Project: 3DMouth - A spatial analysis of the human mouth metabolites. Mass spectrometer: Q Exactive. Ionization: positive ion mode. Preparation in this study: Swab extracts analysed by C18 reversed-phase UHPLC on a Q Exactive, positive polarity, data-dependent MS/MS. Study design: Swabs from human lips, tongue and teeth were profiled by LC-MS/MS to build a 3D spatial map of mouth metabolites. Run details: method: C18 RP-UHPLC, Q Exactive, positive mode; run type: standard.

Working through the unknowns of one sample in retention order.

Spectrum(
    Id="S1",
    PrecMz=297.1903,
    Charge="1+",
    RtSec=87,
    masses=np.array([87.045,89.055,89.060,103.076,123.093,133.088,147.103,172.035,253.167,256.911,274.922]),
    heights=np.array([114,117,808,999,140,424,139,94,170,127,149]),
    ion=["C4H7O2+","","C4H9O2+","C5H11O2+","","C6H13O3+","C7H15O3+","","C11H25O6+ (loss of C2H4O)","",""]
)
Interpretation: Tentatively hexaethylene glycol monomethyl ether, COCCOCCOCCOCCOCCOCCO or a related isomer (C13H28O7, [M+H]+). Estimated probability 0.52.
Structure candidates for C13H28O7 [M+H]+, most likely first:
  hexaethylene glycol monomethyl ether, COCCOCCOCCOCCOCCOCCO (0.47)
  none of these (0.53)

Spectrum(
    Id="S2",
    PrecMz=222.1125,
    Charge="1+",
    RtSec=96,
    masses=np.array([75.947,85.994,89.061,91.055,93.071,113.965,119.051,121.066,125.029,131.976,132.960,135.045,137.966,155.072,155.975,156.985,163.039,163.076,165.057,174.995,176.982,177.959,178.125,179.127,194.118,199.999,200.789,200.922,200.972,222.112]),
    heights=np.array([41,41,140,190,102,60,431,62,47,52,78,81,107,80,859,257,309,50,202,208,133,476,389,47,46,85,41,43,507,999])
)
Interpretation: Ion formula C12H16NO3+; adduct and structure open.

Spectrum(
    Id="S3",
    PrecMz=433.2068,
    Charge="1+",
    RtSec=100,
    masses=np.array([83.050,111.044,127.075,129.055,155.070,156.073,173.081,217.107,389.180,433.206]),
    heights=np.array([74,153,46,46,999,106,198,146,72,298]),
    ion=["C5H7O+","C6H7O2+","C7H11O2+","C6H9O3+","C8H11O3+","","C8H13O4+","C10H17O5+","C18H29O9+ (loss of C2H4O)","C20H33O10+ precursor"]
)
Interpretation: Tentatively 1,4,7,14,17,20-hexaoxacyclohexacosane-8,13,21,26-tetrone, O=C1CCCCC(=O)OCCOCCOC(=O)CCCCC(=O)OCCOCCO1 (C20H32O10, [M+H]+). Estimated probability 0.67.
Structure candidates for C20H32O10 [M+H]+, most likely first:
  1,4,7,14,17,20-hexaoxacyclohexacosane-8,13,21,26-tetrone, O=C1CCCCC(=O)OCCOCCOC(=O)CCCCC(=O)OCCOCCO1 (0.67)
  none of these (0.33)
